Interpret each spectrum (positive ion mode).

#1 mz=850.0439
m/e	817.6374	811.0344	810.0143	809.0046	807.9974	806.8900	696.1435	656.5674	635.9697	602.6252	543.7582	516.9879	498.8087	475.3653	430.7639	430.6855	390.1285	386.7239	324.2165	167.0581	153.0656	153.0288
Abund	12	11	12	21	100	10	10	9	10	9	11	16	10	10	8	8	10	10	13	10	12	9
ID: Losses from the precursor: C3H6 to 807.9974. Fragments with one fitting formula: 153.0288 C6H5N2O3+. No formula scored well. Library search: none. Retention time: 62 s.

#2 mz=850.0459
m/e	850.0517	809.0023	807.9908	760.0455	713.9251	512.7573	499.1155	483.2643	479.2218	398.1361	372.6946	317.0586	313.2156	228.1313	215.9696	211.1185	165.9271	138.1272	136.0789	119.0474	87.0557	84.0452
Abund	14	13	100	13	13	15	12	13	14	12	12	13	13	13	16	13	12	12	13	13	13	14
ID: Fragments with one fitting formula: 138.1272 C9H16N+, 87.0557 C3H7N2O+, 84.0452 C4H6NO+. No formula scored well. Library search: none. Retention time: 285 s.

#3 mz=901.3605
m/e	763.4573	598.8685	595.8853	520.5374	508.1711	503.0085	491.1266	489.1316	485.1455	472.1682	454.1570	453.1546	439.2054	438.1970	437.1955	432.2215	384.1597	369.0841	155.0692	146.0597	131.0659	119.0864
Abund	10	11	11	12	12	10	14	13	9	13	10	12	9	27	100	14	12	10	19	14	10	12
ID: Fragments with one fitting formula: 119.0864 C9H11+. No formula scored well. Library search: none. Retention time: 384 s.

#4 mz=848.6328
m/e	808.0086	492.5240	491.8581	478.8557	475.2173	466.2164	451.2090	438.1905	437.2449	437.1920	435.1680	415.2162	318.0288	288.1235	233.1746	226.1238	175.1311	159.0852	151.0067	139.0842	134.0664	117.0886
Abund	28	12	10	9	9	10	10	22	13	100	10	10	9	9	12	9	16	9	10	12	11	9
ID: Tentative composition C42H90NO15+. This spectrum alone may not be enough to confirm it. Retention time: 400 s.

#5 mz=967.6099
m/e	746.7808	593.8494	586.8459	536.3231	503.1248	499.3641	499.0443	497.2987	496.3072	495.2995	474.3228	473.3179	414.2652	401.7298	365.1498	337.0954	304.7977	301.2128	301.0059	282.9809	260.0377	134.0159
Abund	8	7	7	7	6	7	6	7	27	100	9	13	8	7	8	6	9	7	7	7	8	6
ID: C58H90NaO6P2+; most likely C29H45O3P as [2M+Na]+. No structure assigned. This ion alone may not settle the call. Retention time: 584 s.
Peaks: 301.2128 C18H30NaO2+

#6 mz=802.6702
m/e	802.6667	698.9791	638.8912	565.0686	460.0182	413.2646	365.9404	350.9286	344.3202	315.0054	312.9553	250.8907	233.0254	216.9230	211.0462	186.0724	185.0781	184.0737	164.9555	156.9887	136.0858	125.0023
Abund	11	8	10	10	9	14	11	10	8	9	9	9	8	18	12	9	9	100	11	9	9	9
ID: A weak lead: PC O-38:1, C46H92NO7P, [M+H]+. Retention time: 585 s.
Peaks: 156.9887 C2H6O6P+ | 184.0737 C5H15NO4P+ | 413.2646 C19H42O7P+ | 802.6667 precursor

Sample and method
Species: Homo sapiens
MS platform: maXis
Study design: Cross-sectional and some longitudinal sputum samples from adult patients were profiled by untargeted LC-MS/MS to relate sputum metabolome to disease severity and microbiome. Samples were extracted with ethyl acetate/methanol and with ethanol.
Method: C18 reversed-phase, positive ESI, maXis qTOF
Material: mouth rinse
Title: Cross Sectional CF Sputum Samples
Keywords: cystic fibrosis, sputum
